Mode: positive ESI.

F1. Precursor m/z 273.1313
123.0439,5% C7H7O2+ (loss of C4H15NaO4) / 136.0620,1% / 149.0596,1% / 151.0732,4% / 165.0525,6% / 165.0883,4% / 179.0677,72% / 181.0650,1% / 197.0786,3% / 209.0783,3% / 211.0940,100% C9H16NaO4+ (loss of C2H6O2) / 213.0918,2% / 229.1047,80% C9H18NaO5+ (loss of C2H4O) / 241.0844,1% / 241.1053,12% C10H18NaO5+ (loss of CH4O) / 259.1150,8% C10H20NaO6+ (loss of CH2) / 273.1305,4% C11H22NaO6+ (precursor)
Call: Ion formula probably C11H22NaO6+. This ion alone may not settle the call. Estimated probability 0.60. Elutes at 1.6 min.

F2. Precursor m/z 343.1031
81.0339,12% C5H5O+ / 85.0286,5% C4H5O2+ / 91.0407,2% / 99.0443,2% / 109.0286,5% C6H5O2+ / 123.0439,3% / 127.0386,2% / 140.0467,8% / 140.0658,2% / 155.0709,4% C8H11O3+ (loss of C7H8O6) / 171.0655,4% C8H11O4+ (loss of C7H8O5) / 181.0497,100% C9H9O4+ (loss of C6H10O5) / 199.0607,3% / 224.0840,2% / 265.0581,2% / 325.0923,15% C15H17O8+ (loss of H2O) / 340.1219,2%
Call: Tentatively COc1cc(C(=O)OCC2OC(O)C(O)C(O)C2O)cc(OC)c1O or a related isomer (C15H20O10, [M+H-H2O]+). Likely class: Tannins. Estimated probability 0.59. Elutes at 1.5 min.
Chance of each structure for C15H20O10 [M+H-H2O]+: COc1cc(C(=O)OCC2OC(O)C(O)C(O)C2O)cc(OC)c1O: 59% | Benzoic acid + 1O, 2MeO, O-Hex, COc1cc(C(=O)OC2OC(CO)C(O)C(O)C2O)cc(OC)c1O: 5% | not listed: 36%

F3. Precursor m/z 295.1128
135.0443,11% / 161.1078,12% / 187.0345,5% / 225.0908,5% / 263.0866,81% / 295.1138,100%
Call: Losses from the precursor: CH4O to 263.0866. Low-mass fragments fit 161.1078 C10H13N2+. Formula: undetermined. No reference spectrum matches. Elutes at 1.6 min.

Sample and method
Study organism: Homo sapiens
Instrument: Q Exactive
This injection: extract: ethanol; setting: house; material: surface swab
Data set: Homechem LCMS data
Repository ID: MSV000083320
